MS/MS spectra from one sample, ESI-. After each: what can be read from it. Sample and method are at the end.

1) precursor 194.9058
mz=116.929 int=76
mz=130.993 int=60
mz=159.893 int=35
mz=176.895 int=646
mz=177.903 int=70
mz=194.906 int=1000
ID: Likely inorganic or metal-containing ion. It comes off at 103 s. CE 40.

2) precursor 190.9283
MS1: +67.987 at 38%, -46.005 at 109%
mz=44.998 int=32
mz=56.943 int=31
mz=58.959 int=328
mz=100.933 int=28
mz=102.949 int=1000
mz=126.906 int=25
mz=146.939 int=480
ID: Likely inorganic or metal-containing ion. It comes off at 104 s. CE 40.

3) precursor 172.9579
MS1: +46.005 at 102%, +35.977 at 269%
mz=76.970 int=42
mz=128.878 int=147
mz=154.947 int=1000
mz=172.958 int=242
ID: Likely inorganic or metal-containing ion. This scan alone may not settle the call. It comes off at 104 s. CE 40.

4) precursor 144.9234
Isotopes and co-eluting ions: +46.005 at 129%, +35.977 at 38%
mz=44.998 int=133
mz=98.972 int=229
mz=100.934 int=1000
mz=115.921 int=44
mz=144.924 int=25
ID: Likely inorganic or metal-containing ion. It comes off at 105 s. CE 40.

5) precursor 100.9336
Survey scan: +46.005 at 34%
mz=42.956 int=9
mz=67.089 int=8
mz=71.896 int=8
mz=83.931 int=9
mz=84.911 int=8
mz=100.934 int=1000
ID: Likely inorganic or metal-containing ion. It comes off at 105 s. CE 40.

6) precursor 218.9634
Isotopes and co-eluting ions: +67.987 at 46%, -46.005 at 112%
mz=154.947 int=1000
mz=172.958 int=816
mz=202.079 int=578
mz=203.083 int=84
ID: Likely inorganic or metal-containing ion. It comes off at 105 s. CE 40.

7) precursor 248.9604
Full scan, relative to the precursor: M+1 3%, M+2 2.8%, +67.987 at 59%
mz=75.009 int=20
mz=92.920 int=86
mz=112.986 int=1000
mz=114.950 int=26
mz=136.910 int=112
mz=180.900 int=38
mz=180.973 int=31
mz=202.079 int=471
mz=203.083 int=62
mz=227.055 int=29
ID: Likely inorganic or metal-containing ion. It comes off at 105 s. CE 40.

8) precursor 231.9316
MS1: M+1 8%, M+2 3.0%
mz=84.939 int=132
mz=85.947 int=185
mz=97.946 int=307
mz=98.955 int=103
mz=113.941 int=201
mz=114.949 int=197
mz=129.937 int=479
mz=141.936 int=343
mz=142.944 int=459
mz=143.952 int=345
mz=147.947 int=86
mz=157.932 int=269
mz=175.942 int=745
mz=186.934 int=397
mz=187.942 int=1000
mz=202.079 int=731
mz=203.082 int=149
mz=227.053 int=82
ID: Likely inorganic or metal-containing ion. It comes off at 106 s. CE 40.

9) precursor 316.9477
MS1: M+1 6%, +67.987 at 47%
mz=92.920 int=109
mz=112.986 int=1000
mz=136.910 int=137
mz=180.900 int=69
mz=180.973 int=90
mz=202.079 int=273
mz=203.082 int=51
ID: Likely inorganic or metal-containing ion. It comes off at 106 s. CE 40.

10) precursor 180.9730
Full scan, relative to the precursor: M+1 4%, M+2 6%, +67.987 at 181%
mz=43.985 int=24
mz=44.998 int=832 CHO2-
mz=47.951 int=28
mz=68.996 int=75 CF3-
mz=86.987 int=43 CHFNaO2-
mz=90.905 int=33
mz=92.920 int=606
mz=95.958 int=25
mz=112.986 int=1000 C2F3O2-
mz=136.910 int=365
ID: Likely Trifluoroacetic acid, O=C(O)C(F)(F)F (C2HF3O2, [M-H+HCOONa]-). Likely class: Carboxylic acids and derivatives. This ion alone may not settle the call. It comes off at 107 s. CE 40.

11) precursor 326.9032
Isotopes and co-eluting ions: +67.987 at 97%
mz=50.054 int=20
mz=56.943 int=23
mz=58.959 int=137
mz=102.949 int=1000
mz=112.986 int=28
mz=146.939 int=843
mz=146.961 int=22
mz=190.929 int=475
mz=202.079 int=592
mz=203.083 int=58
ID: Likely inorganic or metal-containing ion. It comes off at 107 s. CE 40.

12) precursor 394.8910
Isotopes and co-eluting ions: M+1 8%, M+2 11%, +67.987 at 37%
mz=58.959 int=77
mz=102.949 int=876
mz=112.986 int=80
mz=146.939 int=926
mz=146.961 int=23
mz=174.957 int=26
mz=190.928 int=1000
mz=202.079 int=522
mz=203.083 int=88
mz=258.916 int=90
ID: Likely inorganic or metal-containing ion. It comes off at 108 s. CE 40.

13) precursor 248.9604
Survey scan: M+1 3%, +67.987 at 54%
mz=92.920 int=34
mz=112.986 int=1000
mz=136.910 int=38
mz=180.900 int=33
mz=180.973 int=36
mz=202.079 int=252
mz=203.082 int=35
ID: Likely inorganic or metal-containing ion. It comes off at 108 s. CE 40.

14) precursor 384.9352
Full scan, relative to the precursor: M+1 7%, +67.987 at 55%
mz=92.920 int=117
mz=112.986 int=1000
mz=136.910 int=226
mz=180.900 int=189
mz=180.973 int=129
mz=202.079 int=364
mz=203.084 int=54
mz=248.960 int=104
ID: Likely inorganic or metal-containing ion. It comes off at 109 s. CE 40.

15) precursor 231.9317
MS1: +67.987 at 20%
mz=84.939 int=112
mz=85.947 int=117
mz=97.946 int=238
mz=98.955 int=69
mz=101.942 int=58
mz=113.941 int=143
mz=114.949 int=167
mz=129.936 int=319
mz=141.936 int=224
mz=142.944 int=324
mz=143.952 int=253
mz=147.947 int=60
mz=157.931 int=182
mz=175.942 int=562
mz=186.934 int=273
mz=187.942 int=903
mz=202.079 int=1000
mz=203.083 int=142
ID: Likely inorganic or metal-containing ion. It comes off at 110 s. CE 40.

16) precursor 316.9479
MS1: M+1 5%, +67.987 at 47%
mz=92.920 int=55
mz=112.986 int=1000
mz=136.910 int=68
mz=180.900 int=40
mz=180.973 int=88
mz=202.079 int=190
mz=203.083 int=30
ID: Likely inorganic or metal-containing ion. It comes off at 110 s. CE 40.

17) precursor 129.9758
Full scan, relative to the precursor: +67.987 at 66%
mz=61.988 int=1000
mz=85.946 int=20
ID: Probably not a sample metabolite as such: salt cluster ion, CHNO5Na-. It comes off at 110 s. CE 40.

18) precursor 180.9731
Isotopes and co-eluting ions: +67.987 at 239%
mz=44.998 int=796 CHO2-
mz=68.996 int=75 CF3-
mz=84.991 int=24
mz=86.986 int=78 CHFNaO2-
mz=92.920 int=366
mz=112.986 int=1000 C2F3O2-
mz=136.910 int=188
ID: Likely Trifluoroacetic acid, O=C(O)C(F)(F)F (C2HF3O2, [M-H+HCOONa]-). Likely class: Carboxylic acids and derivatives. This ion alone may not settle the call. It comes off at 110 s. CE 40.

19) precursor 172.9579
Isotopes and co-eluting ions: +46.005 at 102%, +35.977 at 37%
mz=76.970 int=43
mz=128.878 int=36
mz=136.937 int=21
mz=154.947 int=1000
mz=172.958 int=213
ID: Likely inorganic or metal-containing ion. This scan alone may not settle the call. It comes off at 111 s. CE 40.

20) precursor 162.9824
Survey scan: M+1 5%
mz=118.993 int=1000 C2F5-
mz=162.982 int=77 C3F5O2- precursor
ID: Likely PFPrA, O=C(O)C(F)(F)C(F)(F)F (C3HF5O2, [M-H]-). This scan alone may not settle the call. It comes off at 111 s. CE 40.
Candidates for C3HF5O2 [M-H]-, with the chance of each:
  PFPrA, O=C(O)C(F)(F)C(F)(F)F (0.87)
  not listed (0.13)

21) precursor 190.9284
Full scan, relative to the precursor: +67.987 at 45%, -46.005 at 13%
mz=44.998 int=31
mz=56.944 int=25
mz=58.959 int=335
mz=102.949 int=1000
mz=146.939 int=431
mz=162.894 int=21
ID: Likely inorganic or metal-containing ion. It comes off at 111 s. CE 40.

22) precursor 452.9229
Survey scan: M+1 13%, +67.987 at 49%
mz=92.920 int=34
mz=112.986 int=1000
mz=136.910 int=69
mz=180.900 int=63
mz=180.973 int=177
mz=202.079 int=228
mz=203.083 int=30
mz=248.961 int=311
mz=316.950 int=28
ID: Likely inorganic or metal-containing ion. It comes off at 112 s. CE 40.

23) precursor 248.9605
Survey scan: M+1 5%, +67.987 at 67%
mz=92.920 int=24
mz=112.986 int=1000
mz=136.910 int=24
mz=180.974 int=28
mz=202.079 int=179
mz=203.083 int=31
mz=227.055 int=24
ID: Likely inorganic or metal-containing ion. It comes off at 112 s. CE 40.

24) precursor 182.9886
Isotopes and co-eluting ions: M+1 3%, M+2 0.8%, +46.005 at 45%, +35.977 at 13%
mz=68.996 int=554 CF3-
mz=112.986 int=1000 C2F3O2-
mz=132.992 int=36
mz=182.989 int=54 C3HF6O2- precursor
ID: Best ion formula, uncertain: C3HF6O2-. It comes off at 112 s. CE 40.

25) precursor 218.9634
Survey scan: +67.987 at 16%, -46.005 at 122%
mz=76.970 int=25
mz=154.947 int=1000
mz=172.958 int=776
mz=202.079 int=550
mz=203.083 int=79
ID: Likely inorganic or metal-containing ion. It comes off at 112 s. CE 40.

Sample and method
Species named by the depositors: Gastrolobium bilobum
Acquired on: Thermo Orbitrap Exploris 240
Treatment: untreated control
Sample: tissue factor: Bacteria Extract; chromatography: HILIC; Acquity BEH (50 mm length × 2.1 mm i.d. 1.7 µm particle size); material: Plant; treatment factor: No Treatment
Data set: Untargeted analysis of Gastrolobium bilobum
